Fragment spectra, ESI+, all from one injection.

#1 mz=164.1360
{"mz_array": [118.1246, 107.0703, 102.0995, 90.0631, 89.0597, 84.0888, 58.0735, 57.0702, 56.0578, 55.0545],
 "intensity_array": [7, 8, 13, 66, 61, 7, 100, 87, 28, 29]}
Unknown. Elutes at 41.2 min.

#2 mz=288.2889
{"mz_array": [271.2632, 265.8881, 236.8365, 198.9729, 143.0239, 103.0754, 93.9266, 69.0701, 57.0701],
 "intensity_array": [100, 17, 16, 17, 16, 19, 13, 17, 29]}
Ion C17H38NO2+, likely [M+NH4]+ of C17H34O2; structure open. Elutes at 41.3 min.
Peak formulas, by exact mass: m/z 57.0701 C4H9+; m/z 69.0701 C5H9+; m/z 103.0754 C5H11O2+; m/z 271.2632 C17H35O2+

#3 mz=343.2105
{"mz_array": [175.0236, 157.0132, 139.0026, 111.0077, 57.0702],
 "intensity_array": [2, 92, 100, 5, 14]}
Tentatively tributyl (Z)-prop-1-ene-1,2,3-tricarboxylate, CCCCOC(=O)C=C(CC(=O)OCCCC)C(=O)OCCCC or a related isomer (C18H30O6, [M+H]+). Elutes at 41.2 min.
Peak formulas, by exact mass: m/z 57.0702 C4H9+; m/z 111.0077 C5H3O3+; m/z 157.0132 C6H5O5+

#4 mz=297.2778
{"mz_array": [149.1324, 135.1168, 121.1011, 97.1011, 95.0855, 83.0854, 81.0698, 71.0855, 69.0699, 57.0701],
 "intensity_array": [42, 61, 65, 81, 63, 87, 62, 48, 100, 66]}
A weak lead: FA 18:1 methyl ester, C19H36O2, [M+H]+. Elutes at 41.3 min.
Peak formulas, by exact mass: m/z 57.0701 C4H9+; m/z 69.0699 C5H9+; m/z 71.0855 C5H11+; m/z 81.0698 C6H9+; m/z 83.0854 C6H11+; m/z 95.0855 C7H11+; m/z 97.1011 C7H13+; m/z 121.1011 C9H13+; m/z 135.1168 C10H15+; m/z 149.1324 C11H17+

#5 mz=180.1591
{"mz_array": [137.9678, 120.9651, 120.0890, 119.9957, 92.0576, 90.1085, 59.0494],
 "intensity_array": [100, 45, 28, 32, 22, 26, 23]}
Likely inorganic or metal-containing ion. This scan alone may not settle the call. Elutes at 41.3 min.

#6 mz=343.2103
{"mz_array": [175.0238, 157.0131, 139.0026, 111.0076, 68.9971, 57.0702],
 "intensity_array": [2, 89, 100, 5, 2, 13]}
Tentatively tributyl (Z)-prop-1-ene-1,2,3-tricarboxylate, CCCCOC(=O)C=C(CC(=O)OCCCC)C(=O)OCCCC or a related isomer (C18H30O6, [M+H]+). Class: Carboxylic acids and derivatives. Elutes at 41.5 min.
Peak formulas, by exact mass: m/z 57.0702 C4H9+; m/z 111.0076 C5H3O3+; m/z 157.0131 C6H5O5+

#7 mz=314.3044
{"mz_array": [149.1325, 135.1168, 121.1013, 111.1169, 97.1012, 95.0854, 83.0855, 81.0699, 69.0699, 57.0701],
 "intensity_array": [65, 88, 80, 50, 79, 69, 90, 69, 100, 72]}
Ion C19H40NO2+, likely [M+NH4]+ of C19H36O2; structure open. Elutes at 41.4 min.
Peak formulas, by exact mass: m/z 57.0701 C4H9+; m/z 69.0699 C5H9+; m/z 81.0699 C6H9+; m/z 83.0855 C6H11+; m/z 95.0854 C7H11+; m/z 97.1012 C7H13+; m/z 111.1169 C8H15+; m/z 121.1013 C9H13+; m/z 135.1168 C10H15+; m/z 149.1325 C11H17+

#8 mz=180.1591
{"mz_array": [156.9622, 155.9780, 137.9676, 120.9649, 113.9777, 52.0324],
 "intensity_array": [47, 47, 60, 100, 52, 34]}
Likely inorganic or metal-containing ion. Elutes at 41.5 min.

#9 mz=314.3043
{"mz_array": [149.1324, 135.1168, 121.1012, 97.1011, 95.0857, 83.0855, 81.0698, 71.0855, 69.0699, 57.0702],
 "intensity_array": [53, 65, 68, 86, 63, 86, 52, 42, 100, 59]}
Ion C19H40NO2+, likely [M+NH4]+ of C19H36O2; structure open. Elutes at 41.2 min.
Peak formulas, by exact mass: m/z 57.0702 C4H9+; m/z 69.0699 C5H9+; m/z 71.0855 C5H11+; m/z 81.0698 C6H9+; m/z 83.0855 C6H11+; m/z 95.0857 C7H11+; m/z 97.1011 C7H13+; m/z 121.1012 C9H13+; m/z 135.1168 C10H15+; m/z 149.1324 C11H17+

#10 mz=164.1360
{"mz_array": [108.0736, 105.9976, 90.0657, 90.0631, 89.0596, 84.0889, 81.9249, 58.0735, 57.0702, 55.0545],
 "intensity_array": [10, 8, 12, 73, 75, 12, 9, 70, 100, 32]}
No annotation. Elutes at 41.4 min.

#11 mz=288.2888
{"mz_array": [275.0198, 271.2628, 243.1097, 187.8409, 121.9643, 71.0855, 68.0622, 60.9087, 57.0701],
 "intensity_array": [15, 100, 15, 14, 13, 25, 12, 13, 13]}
Tentatively FA 17:0, CCCCCCCCCCCCCCCCC(=O)O or a related isomer (C17H34O2, [M+NH4]+). Elutes at 41.4 min.
Peak formulas, by exact mass: m/z 57.0701 C4H9+; m/z 71.0855 C5H11+; m/z 271.2628 C17H35O2+
Structure candidates for C17H34O2 [M+NH4]+, most likely first: FA 17:0, CCCCCCCCCCCCCCCCC(=O)O 0.46; 2,13-dimethylpentadecanoic acid, CCC(C)CCCCCCCCCCC(C)C(=O)O 0.09; other 0.45

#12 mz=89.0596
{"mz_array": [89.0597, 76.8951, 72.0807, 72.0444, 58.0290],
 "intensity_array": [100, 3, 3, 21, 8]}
Ion formula probably C4H9O2+. Another ion of the same compound would help confirm this. Elutes at 41.3 min.

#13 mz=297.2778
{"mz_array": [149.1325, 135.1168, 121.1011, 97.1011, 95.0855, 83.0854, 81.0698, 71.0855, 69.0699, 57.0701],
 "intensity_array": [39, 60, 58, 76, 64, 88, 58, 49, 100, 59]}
A weak lead: FA 18:1 methyl ester, C19H36O2, [M+H]+. Elutes at 41.4 min.
Peak formulas, by exact mass: m/z 57.0701 C4H9+; m/z 69.0699 C5H9+; m/z 71.0855 C5H11+; m/z 81.0698 C6H9+; m/z 83.0854 C6H11+; m/z 95.0855 C7H11+; m/z 97.1011 C7H13+; m/z 121.1011 C9H13+; m/z 135.1168 C10H15+; m/z 149.1325 C11H17+

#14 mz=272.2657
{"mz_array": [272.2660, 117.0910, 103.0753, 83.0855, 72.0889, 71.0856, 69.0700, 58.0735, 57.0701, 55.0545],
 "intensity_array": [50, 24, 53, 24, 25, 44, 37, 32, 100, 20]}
Ion C17H35O2+, likely [M+H]+ of C17H34O2; structure open. Class: Fatty Acyls. What was isolated is the M+1 isotope of that ion. Elutes at 41.5 min.

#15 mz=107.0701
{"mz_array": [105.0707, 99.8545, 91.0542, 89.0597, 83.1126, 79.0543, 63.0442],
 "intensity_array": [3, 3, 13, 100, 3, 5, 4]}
[M+H]+ of C4H10O3, probably Diethylene glycol, OCCOCCO. Elutes at 41.4 min.
Peak formulas, by exact mass: m/z 63.0442 C2H7O2+; m/z 89.0597 C4H9O2+
Structure candidates for C4H10O3 [M+H]+, most likely first: Diethylene glycol, OCCOCCO 0.71; other 0.29

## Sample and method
Organism or sample type: Mus musculus
Mass spectrometer: Thermo Exactive Plus Orbitrap
Genotype: wild type
Method: HILIC, positive mode
Treatment: cystine starvation plus LPS
Material: bone marrow-derived macrophages
Time: 9 h
This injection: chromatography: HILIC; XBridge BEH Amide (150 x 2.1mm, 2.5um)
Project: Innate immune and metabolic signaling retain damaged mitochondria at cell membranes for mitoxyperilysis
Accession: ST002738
